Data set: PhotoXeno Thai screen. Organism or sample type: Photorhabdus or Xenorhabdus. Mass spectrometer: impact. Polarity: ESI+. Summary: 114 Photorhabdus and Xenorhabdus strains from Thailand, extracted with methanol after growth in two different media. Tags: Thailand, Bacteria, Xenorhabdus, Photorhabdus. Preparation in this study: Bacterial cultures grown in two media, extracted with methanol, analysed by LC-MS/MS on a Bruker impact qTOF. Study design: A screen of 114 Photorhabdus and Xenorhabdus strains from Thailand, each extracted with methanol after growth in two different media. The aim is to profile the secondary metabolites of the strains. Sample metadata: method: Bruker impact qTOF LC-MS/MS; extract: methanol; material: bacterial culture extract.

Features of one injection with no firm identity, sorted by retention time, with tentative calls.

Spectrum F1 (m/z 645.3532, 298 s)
strong (>30%): 104.052 340.133 [C23H18NO2+] 447.223 [C22H31N4O6+ loss of C10H18N2O2]
medium (5-30%): 110.070 [C5H8N3+] 120.080 183.149 199.108 [C9H15N2O3+] 209.094 [C15H13O+] 217.135 227.105 229.155 245.129 326.207 327.210 350.171 358.143 [C16H24NO8+] 425.222 448.226
-> C32H49N6O8+; most likely C32H48N6O8 as [M+H]+. No structure assigned. Confidence 0.78.

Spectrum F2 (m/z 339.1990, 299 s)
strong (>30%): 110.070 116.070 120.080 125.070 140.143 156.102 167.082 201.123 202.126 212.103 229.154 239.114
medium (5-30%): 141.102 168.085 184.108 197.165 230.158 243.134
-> Low-mass fragments fit 140.143 C9H18N+, 116.070 C5H10NO2+. No formula scored well. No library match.

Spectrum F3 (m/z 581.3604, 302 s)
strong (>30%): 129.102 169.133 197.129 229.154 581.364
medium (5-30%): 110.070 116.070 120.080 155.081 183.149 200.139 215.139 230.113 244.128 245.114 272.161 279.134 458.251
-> Low-mass fragments fit 116.070 C5H10NO2+. No formula scored well. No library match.

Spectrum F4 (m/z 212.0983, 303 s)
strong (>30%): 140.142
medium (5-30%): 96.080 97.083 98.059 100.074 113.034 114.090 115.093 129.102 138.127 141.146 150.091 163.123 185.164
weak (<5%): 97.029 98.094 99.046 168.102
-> Composition C4H14N5O5+; not identified further. May be an in-source fragment. Much of the strong signal is not assigned to this ion.

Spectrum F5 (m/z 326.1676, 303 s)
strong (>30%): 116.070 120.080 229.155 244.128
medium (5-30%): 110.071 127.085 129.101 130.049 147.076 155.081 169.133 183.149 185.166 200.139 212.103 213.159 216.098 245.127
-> Low-mass fragments fit 116.070 C5H10NO2+. Ranked ion formulas (unconfirmed): C15H24N3O5+, score 0.15. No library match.

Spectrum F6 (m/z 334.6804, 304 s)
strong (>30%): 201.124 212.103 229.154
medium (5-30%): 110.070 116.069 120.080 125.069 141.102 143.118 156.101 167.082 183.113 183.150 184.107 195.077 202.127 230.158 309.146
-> Low-mass fragments fit 116.069 C5H10NO2+. No formula scored well. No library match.

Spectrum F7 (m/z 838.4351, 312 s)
strong (>30%): 230.114 337.223 365.218 594.324 838.440 [C41H60N9O10+ precursor]
medium (5-30%): 155.081 [C7H11N2O2+] 183.149 217.133 [C13H17N2O+] 245.128 252.134 284.124 326.207 338.226 366.221 397.208 595.326 609.339 643.329
-> [M+H]+ of C41H59N9O10; a weak lead is CCC(C)C(NC(=O)C1CCCN1C(=O)CNC(=O)C1CCCN1C(=O)C(Cc1ccccc1)NC(=O)C1CCCN1)C(=O)N1CCCC1C(=O)NC(CC(N)=O)C(=O)O or something close to it. Likely class: Peptidomimetics. Confidence 0.51.
Possible structures for C41H59N9O10 [M+H]+ (probability): CCC(C)C(NC(=O)C1CCCN1C(=O)CNC(=O)C1CCCN1C(=O)C(Cc1ccccc1)NC(=O)C1CCCN1)C(=O)N1CCCC1C(=O)NC(CC(N)=O)C(=O)O, p=0.51; CC(C)CC(NC(=O)C1CCCN1C(=O)CNC(=O)C1CCCN1C(=O)C(Cc1ccccc1)NC(=O)C1CCCN1)C(=O)N1CCCC1C(=O)NC(CC(N)=O)C(=O)O (in silico), p=0.05; none of these, p=0.44

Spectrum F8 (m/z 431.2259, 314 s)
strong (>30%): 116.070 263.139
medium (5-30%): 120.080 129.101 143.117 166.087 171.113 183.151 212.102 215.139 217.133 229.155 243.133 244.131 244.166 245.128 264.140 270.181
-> Low-mass fragments fit 116.070 C5H10NO2+. Ranked ion formulas (unconfirmed): C22H31N4O5+, score 0.12. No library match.

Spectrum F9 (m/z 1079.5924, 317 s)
strong (>30%): 308.197 638.350 852.476 853.479 1079.598 [C49H83N12O15+ precursor]
medium (5-30%): 200.139 [C9H18N3O2+] 215.139 228.134 325.187 391.233 409.245 537.302 620.341 636.369 639.352 854.483 865.471 866.471
-> [M+H]+ of C49H82N12O15; a weak lead is CCC(C)C(NC(=O)C(N)CC(N)=O)C(=O)N1CCCC1C(=O)N1CCCC1C(=O)NC(CC(C)C)C(=O)NC(C(=O)NC(CCC(N)=O)C(=O)NC(C(=O)N1CCCC1C(=O)NC(C(=O)O)C(C)C)C(C)O)C(C)O or something close to it. Likely class: Polypeptides. Confidence 0.51.
Possible structures for C49H82N12O15 [M+H]+ (probability): CCC(C)C(NC(=O)C(N)CC(N)=O)C(=O)N1CCCC1C(=O)N1CCCC1C(=O)NC(CC(C)C)C(=O)NC(C(=O)NC(CCC(N)=O)C(=O)NC(C(=O)N1CCCC1C(=O)NC(C(=O)O)C(C)C)C(C)O)C(C)O, p=0.34; CC(C)CC(NC(=O)C1CCCN1C(=O)C1CCCN1C(=O)C(CC(C)C)NC(=O)C(N)CC(N)=O)C(=O)NC(C(=O)NC(CCC(N)=O)C(=O)NC(C(=O)N1CCCC1C(=O)NC(C(=O)O)C(C)C)C(C)O)C(C)O (in silico), p=0.03; none of these, p=0.63

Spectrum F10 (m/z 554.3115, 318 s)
strong (>30%): 263.139 326.207 360.191
medium (5-30%): 126.054 [C6H8NO2+] 200.139 [C9H18N3O2+] 229.154 327.210 361.195
weak (<5%): 98.059 171.149 [C9H19N2O+] 195.113 [C10H15N2O2+] 199.144 [C10H19N2O2+] 228.134 230.158 264.142
-> C26H44N5O8+; most likely C26H43N5O8 as [M+H]+. No structure assigned. A better scan would help confirm this. Confidence 0.72.

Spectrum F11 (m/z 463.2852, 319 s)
strong (>30%): 116.070 [C5H10NO2+] 229.155 263.139
medium (5-30%): 102.054 [C4H8NO2+] 110.071 [C5H8N3+] 118.086 [C5H12NO2+] 120.081 129.101 147.076 173.128 201.123 215.140 217.134 [C13H17N2O+] 243.134 245.129 264.142 348.200 461.277
-> Best ion formula, uncertain: C22H40N4NaO5+. This ion alone may not settle the call. Confidence 0.73.

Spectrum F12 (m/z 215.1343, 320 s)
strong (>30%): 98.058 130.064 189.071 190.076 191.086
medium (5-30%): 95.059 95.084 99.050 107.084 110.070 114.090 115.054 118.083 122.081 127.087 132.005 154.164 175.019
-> Best ion formula, uncertain: C6H15N8O+. May be an in-source fragment. Much of the strong signal is not assigned to this ion.

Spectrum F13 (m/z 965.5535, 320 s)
strong (>30%): 211.144 [C11H19N2O2+] 428.214 751.431 965.557 [C45H77N10O13+ precursor]
medium (5-30%): 183.150 215.139 245.128 308.198 326.208 331.161 360.192 409.244 537.302 638.350 650.386 752.433 852.476 853.477
-> C45H77N10O13+; most likely C45H76N10O13 as [M+H]+. No structure assigned. Likely class: Polypeptides. Confidence 0.83.
Possible structures for C45H76N10O13 [M+H]+ (probability): CCC(C)C(N)C(=O)N1CCCC1C(=O)N1CCCC1C(=O)NC(CC(C)C)C(=O)NC(C(=O)NC(CCC(N)=O)C(=O)NC(C(=O)N1CCCC1C(=O)NC(C(=O)O)C(C)C)C(C)O)C(C)O, p=0.51; none of these, p=0.49

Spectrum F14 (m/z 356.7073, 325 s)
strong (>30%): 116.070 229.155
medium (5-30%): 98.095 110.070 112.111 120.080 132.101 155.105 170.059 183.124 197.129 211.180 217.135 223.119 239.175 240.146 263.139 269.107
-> Low-mass fragments fit 116.070 C5H10NO2+, 112.111 C7H14N+, 98.095 C6H12N+. No formula scored well. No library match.

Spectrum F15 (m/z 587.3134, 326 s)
strong (>30%): 229.154
medium (5-30%): 104.052 110.071 [C5H8N3+] 116.070 [C5H10NO2+] 120.080 129.101 155.080 [C7H11N2O2+] 183.149 211.143 [C11H19N2O2+] 215.139 229.117 230.114 230.158 244.130 263.139 286.176 326.207 360.194
-> C29H43N6O7+; most likely C29H42N6O7 as [M+H]+. No structure assigned. Likely class: Polypeptides. A better scan would help confirm this. Confidence 0.86.

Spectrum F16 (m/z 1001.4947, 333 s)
strong (>30%): 229.154 230.113 337.223 365.218 594.324 1001.498 [C50H69N10O12+ precursor]
medium (5-30%): 120.080 155.081 [C7H11N2O2+] 183.149 233.128 [C13H17N2O2+] 245.128 252.134 261.123 366.221 530.298 595.327 741.390 772.400
-> [M+H]+ of C50H68N10O12; a weak lead is CCC(C)C(NC(=O)C1CCCN1C(=O)CNC(=O)C1CCCN1C(=O)C(Cc1ccccc1)NC(=O)C1CCCN1C(=O)C(N)Cc1ccc(O)cc1)C(=O)N1CCCC1C(=O)NC(CC(N)=O)C(=O)O or something close to it. Likely class: Carboxylic acids and derivatives. Confidence 0.51.
Possible structures for C50H68N10O12 [M+H]+ (probability): CCC(C)C(NC(=O)C1CCCN1C(=O)CNC(=O)C1CCCN1C(=O)C(Cc1ccccc1)NC(=O)C1CCCN1C(=O)C(N)Cc1ccc(O)cc1)C(=O)N1CCCC1C(=O)NC(CC(N)=O)C(=O)O, p=0.38; none of these, p=0.62

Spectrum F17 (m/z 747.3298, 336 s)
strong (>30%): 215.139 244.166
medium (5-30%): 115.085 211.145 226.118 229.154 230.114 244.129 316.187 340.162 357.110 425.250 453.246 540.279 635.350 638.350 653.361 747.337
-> Low-mass fragments fit 115.085 C5H11N2O+. No formula scored well. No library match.

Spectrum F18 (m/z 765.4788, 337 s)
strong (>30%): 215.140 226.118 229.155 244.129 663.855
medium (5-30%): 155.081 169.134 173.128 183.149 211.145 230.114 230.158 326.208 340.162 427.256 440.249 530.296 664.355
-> No formula scored well. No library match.

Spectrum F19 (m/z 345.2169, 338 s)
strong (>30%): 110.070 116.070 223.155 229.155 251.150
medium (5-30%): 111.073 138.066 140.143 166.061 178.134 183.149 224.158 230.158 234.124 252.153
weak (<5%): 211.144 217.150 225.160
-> Probably not a sample metabolite as such: magnesium adduct ion, MgC13H34N2O5Na+. Confidence 0.51.

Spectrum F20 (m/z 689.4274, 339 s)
strong (>30%): 215.139 229.154 251.150 272.160 689.432 [C34H57N8O7+ precursor]
medium (5-30%): 110.070 [C5H8N3+] 127.086 [C6H11N2O+] 155.081 [C7H11N2O2+] 183.149 211.144 [C11H19N2O2+] 223.155 230.157 385.244 393.249 421.244 439.291 461.286 478.266 [C23H36N5O6+]
-> [M+H]+ of C34H56N8O7; a weak lead is CC(C)CC(N)C(=O)NC(Cc1cnc[nH]1)C(=O)NC(CC(C)C)C(=O)N1CCCC1C(=O)NC(CC(C)C)C(=O)N1CCCC1C(=O)O or something close to it. Confidence 0.51.

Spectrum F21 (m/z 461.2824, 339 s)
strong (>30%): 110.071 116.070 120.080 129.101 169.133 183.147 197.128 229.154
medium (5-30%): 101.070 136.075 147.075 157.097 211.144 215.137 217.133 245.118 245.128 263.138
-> Low-mass fragments fit 116.070 C5H10NO2+, 101.070 C4H9N2O+. Ranked ion formulas (unconfirmed): C22H41N2O8+, score 0.12. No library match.

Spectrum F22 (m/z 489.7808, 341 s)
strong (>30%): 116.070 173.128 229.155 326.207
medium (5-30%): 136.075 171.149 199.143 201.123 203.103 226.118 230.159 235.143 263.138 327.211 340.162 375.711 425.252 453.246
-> Low-mass fragments fit 116.070 C5H10NO2+. No formula scored well. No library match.

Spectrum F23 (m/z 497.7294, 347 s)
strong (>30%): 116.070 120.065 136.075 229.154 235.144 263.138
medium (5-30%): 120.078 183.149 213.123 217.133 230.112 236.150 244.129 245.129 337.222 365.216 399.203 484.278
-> Low-mass fragments fit 120.065 C4H10NO3+, 116.070 C5H10NO2+. No formula scored well. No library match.

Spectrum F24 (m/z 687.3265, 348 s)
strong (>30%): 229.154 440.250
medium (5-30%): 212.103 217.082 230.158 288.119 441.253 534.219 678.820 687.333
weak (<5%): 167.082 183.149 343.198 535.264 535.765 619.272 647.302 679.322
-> No formula scored well. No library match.

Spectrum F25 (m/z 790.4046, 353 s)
strong (>30%): 229.155 286.176 383.229 790.410 [C41H56N7O9+ precursor]
medium (5-30%): 120.080 136.075 [C8H10NO+] 155.081 [C7H11N2O2+] 217.133 [C13H17N2O+] 230.114 230.158 233.128 245.128 261.123 384.232 408.191 530.297
weak (<5%): 390.180 531.300
-> [M+H]+ of C41H55N7O9; probably CCC(C)C(NC(=O)C1CCCN1C(=O)CNC(=O)C1CCCN1C(=O)C(Cc1ccccc1)NC(=O)C1CCCN1C(=O)C(N)Cc1ccc(O)cc1)C(=O)O or a near isomer. Confidence 0.72.
Possible structures for C41H55N7O9 [M+H]+ (probability): CCC(C)C(NC(=O)C1CCCN1C(=O)CNC(=O)C1CCCN1C(=O)C(Cc1ccccc1)NC(=O)C1CCCN1C(=O)C(N)Cc1ccc(O)cc1)C(=O)O, p=0.72; none of these, p=0.28
